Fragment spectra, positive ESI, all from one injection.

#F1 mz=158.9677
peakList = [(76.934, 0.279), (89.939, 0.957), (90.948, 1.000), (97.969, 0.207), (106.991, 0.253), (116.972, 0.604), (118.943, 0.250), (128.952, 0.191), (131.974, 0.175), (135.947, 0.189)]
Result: Reads as inorganic or metal-containing ion. Eluted at 0.9 min.

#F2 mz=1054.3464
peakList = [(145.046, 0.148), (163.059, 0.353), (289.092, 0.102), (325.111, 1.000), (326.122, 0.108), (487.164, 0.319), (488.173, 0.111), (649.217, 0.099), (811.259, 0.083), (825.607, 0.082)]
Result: Tentative composition C38H65NNaO31+. Eluted at 2.3 min.
Fragment ions: 145.046 = C4H10NaO4+ | 289.092 = C12H17O8+ | 325.111 = C10H22NaO10+

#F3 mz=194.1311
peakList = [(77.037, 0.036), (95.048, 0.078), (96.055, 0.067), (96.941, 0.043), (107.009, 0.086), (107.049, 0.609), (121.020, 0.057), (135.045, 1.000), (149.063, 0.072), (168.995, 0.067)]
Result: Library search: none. Tentative formulas, best first: C8H21NO2P+ 0.09. Eluted at 5.6 min.

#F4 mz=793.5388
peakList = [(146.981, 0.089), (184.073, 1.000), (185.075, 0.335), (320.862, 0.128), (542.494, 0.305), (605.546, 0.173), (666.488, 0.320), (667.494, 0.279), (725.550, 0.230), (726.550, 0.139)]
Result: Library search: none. Formula: undetermined. Eluted at 6.8 min.

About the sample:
MS platform: maXis
Method: polar C18 reverse phase, positive ESI, maXis Q-ToF
Run type: blank
Project: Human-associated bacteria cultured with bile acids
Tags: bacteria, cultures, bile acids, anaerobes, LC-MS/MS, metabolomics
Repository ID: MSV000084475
